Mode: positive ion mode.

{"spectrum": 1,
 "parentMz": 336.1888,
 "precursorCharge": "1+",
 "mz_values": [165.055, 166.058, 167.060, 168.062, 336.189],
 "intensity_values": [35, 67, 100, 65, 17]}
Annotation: Tentative composition C19H27O5+. The selected precursor is its M+1 isotope peak. Observed at 9.8 min.

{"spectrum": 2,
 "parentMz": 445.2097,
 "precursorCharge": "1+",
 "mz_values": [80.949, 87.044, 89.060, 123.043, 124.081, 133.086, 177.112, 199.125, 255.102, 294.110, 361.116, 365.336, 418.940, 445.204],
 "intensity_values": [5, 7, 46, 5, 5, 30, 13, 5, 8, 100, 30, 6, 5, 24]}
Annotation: Small ions: 133.086 C6H13O3+, 89.060 C4H9O2+, 87.044 C4H7O2+. Tentative formulas, best first: C20H34N2O7P+ (63% of fragment height). Observed at 10.5 min.

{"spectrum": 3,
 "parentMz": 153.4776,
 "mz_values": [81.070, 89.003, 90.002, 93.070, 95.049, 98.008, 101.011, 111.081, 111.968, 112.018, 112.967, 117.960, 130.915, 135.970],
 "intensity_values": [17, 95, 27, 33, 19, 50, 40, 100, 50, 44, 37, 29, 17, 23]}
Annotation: No annotation. Observed at 9.5 min.

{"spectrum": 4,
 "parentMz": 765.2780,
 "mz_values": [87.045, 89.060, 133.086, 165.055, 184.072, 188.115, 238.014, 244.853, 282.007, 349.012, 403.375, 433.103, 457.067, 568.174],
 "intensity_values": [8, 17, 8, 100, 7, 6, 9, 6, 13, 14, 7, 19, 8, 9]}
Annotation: Small ions: 89.060 C4H9O2+, 87.045 C4H7O2+. Observed at 9.8 min.

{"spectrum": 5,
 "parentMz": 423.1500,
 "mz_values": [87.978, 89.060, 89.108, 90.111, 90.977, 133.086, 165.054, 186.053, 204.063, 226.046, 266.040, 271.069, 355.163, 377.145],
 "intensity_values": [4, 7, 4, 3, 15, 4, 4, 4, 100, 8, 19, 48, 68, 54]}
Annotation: Losses from the precursor: CH2O2 to 377.145. Small ions: 89.060 C4H9O2+. Observed at 9.8 min.

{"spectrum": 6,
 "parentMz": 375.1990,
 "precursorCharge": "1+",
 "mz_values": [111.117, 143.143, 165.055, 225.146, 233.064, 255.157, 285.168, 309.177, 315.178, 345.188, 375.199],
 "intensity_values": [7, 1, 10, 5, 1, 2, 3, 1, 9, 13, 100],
 "assignment": ["C8H15+", "C9H19O+", "C9H9O3+", "C11H22NaO3+", "C7H14NaO7+", "C12H24NaO4+", "C13H26NaO5+", "", "", "", "C16H32NaO8+ precursor"]}
Annotation: Likely formula C16H32O8 ([M+Na]+, ion C16H32NaO8+). Estimated probability 0.86. Observed at 10.5 min.

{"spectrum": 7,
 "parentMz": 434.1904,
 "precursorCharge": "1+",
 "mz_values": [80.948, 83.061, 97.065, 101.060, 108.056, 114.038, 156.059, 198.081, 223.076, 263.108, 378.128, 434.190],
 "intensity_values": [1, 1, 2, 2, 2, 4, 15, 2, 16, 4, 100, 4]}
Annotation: Tentative formulas, best first: C25H28N3O2S+ (92% of fragment height). Observed at 10.3 min.

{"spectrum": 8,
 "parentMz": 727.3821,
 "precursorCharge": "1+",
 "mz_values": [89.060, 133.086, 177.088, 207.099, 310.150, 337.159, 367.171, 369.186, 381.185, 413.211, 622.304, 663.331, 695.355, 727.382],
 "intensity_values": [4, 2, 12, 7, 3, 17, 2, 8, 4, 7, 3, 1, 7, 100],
 "assignment": ["C4H9O2+", "C6H13O3+", "", "", "", "", "", "", "", "", "C23H41N11NaO8+", "", "", "C27H52N12NaO10+ precursor"]}
Annotation: Tentative composition C27H52N12NaO10+. Estimated probability 0.52. Observed at 9.7 min.
Ranked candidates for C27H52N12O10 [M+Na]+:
COCN(COC)c1nc(N(COC)COC)nc(N(COC)CN(COC)c2nc(N(COC)COC)nc(N(COC)COC)n2)n1: 0.46
none of these: 0.54
